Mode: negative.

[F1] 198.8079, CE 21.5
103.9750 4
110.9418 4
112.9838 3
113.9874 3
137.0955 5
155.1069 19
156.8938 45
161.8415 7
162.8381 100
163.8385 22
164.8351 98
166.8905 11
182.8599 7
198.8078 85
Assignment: Reads as inorganic or metal-containing ion. Estimated probability 0.80. The spectrum may be mixed. RT 30.6 min.

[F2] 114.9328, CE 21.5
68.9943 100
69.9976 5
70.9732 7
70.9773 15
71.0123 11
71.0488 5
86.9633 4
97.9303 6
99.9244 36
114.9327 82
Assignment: Reads as inorganic or metal-containing ion. This scan alone may not settle the call. Estimated probability 0.78. The spectrum may be mixed. RT 30.6 min.

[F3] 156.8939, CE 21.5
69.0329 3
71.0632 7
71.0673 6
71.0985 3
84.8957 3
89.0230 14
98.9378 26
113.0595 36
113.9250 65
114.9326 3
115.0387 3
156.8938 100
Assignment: Reads as inorganic or metal-containing ion. Estimated probability 0.80. The spectrum may be mixed. RT 30.6 min.

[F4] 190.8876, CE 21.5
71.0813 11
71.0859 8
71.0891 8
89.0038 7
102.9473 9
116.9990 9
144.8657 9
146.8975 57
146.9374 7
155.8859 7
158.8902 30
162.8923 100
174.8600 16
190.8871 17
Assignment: Reads as inorganic or metal-containing ion. Estimated probability 0.80. The spectrum may be mixed. RT 30.6 min.

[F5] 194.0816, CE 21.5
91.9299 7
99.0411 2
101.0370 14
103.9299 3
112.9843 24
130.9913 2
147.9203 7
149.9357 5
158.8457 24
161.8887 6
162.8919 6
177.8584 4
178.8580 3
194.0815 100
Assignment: Reads as inorganic or metal-containing ion. This scan alone may not settle the call. Estimated probability 0.78. The spectrum may be mixed. RT 30.6 min.

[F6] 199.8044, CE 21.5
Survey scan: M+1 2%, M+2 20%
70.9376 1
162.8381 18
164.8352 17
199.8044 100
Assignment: Reads as inorganic or metal-containing ion. This scan alone may not settle the call. Estimated probability 0.78. RT 30.6 min.

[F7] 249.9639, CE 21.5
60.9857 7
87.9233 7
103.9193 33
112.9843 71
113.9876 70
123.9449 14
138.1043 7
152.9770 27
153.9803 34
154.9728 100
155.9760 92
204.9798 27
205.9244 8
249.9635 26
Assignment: Reads as inorganic or metal-containing ion. Estimated probability 0.80. The spectrum may be mixed. RT 30.6 min.

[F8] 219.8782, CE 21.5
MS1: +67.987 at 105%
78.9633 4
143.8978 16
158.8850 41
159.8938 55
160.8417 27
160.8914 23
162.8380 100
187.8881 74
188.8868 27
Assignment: Reads as inorganic or metal-containing ion. Estimated probability 0.80. RT 30.6 min.

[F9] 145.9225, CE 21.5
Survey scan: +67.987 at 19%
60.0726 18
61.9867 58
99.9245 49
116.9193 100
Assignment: Reads as inorganic or metal-containing ion. Estimated probability 0.80. RT 30.6 min.

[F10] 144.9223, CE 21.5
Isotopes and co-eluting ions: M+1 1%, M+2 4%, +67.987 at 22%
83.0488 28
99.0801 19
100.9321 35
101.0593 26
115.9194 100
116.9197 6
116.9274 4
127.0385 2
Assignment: Reads as inorganic or metal-containing ion. Estimated probability 0.80. RT 30.6 min.

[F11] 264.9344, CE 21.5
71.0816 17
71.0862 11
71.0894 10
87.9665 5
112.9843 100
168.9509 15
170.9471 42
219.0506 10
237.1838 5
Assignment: Reads as inorganic or metal-containing ion. Estimated probability 0.80. RT 30.6 min.

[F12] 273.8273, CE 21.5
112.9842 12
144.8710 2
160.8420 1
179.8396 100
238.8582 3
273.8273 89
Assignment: Reads as inorganic or metal-containing ion. This scan alone may not settle the call. Estimated probability 0.78. RT 30.7 min.

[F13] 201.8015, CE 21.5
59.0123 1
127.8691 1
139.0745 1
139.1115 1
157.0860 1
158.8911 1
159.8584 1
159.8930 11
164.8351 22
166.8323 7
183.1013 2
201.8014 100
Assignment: Reads as inorganic or metal-containing ion. Estimated probability 0.80. RT 30.7 min.

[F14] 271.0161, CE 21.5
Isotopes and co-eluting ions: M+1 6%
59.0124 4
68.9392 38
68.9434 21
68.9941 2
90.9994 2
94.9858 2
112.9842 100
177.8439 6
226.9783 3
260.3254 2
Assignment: Reads as inorganic or metal-containing ion. Estimated probability 0.80. RT 30.7 min.

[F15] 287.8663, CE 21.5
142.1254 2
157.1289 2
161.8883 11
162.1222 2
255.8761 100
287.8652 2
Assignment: Reads as inorganic or metal-containing ion. Estimated probability 0.65. RT 30.7 min.

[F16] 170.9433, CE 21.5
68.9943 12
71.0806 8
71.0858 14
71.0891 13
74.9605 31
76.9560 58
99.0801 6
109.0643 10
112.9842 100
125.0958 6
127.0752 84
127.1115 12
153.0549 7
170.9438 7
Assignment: Reads as inorganic or metal-containing ion. Estimated probability 0.80. The spectrum may be mixed. RT 30.7 min.

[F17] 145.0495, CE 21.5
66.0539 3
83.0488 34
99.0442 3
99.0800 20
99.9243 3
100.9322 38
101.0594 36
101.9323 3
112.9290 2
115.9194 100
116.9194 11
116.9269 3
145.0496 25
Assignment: Reads as inorganic or metal-containing ion. This scan alone may not settle the call. Estimated probability 0.78. The spectrum may be mixed. RT 30.7 min.

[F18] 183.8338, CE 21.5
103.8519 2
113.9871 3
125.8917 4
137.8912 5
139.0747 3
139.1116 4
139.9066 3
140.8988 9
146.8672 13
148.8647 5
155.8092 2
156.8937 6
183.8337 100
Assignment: Reads as inorganic or metal-containing ion. Estimated probability 0.80. RT 30.7 min.

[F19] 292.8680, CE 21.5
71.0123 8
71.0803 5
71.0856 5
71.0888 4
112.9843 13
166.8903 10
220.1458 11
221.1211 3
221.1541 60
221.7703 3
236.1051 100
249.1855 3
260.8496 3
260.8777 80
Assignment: Reads as inorganic or metal-containing ion. This scan alone may not settle the call. Estimated probability 0.78. The spectrum may be mixed. RT 30.7 min.

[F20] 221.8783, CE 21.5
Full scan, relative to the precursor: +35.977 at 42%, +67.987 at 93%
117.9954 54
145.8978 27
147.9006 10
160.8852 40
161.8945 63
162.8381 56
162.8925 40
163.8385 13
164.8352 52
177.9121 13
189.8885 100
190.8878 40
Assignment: Reads as inorganic or metal-containing ion. Estimated probability 0.80. RT 30.8 min.

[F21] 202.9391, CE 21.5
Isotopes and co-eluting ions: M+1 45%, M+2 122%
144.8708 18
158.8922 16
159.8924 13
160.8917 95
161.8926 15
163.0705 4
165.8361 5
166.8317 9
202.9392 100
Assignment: Reads as inorganic or metal-containing ion. Estimated probability 0.80. RT 30.8 min.

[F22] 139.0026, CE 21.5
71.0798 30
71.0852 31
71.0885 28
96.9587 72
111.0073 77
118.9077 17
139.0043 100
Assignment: Ion formula probably C6H3O4-. The spectrum may be mixed. RT 30.8 min.

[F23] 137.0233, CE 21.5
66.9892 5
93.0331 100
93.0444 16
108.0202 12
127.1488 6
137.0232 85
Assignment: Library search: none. No confident formula. Mass differences fit CO2 to 93.0331. RT 30.8 min.

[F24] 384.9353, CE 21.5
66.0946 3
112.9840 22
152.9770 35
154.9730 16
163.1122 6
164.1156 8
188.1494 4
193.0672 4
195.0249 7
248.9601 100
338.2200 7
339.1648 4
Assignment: Reads as inorganic or metal-containing ion. Estimated probability 0.80. The spectrum may be mixed. RT 30.8 min.

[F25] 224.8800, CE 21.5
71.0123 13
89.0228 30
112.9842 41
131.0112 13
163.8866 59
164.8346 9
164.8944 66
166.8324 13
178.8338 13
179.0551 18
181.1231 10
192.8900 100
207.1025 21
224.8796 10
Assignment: Reads as inorganic or metal-containing ion. Estimated probability 0.80. The spectrum may be mixed. RT 30.8 min.

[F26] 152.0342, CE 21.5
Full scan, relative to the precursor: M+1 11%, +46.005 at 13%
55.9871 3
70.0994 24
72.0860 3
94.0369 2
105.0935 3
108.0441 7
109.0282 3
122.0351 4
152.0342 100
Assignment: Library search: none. No confident formula. Mass differences fit HNCO to 109.0282, CO2 to 108.0441. RT 30.8 min.

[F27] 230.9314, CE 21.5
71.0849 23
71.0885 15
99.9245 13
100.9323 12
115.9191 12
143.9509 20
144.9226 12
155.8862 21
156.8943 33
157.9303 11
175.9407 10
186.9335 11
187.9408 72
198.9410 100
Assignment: Reads as inorganic or metal-containing ion. Estimated probability 0.80. RT 30.8 min.

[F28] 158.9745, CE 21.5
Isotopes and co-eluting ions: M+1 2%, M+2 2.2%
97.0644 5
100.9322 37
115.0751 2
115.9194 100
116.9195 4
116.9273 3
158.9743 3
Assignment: Reads as inorganic or metal-containing ion. Estimated probability 0.80. RT 30.8 min.

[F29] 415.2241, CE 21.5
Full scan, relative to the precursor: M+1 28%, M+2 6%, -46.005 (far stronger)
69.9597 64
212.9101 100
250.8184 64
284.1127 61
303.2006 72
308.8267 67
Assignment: Ion formula probably C23H31N2O5-. Another ion of the same compound would help confirm this. Some main peaks are unassigned, so the spectrum may be mixed. RT 30.8 min.

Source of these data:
Source: Solanum lycopersicum
Instrument: Thermo Q Exactive Plus Orbitrap
Study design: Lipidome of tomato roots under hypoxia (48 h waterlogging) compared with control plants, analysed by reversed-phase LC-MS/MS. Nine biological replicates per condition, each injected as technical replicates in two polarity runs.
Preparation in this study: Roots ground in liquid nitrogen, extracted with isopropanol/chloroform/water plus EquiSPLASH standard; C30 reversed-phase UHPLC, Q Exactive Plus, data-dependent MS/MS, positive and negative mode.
Sample: strain: Moneymaker; material: roots; extract: isopropanol/chloroform/methanol lipid extraction; method: C30 reversed phase, negative mode; treatment: control (no waterlogging)
Study: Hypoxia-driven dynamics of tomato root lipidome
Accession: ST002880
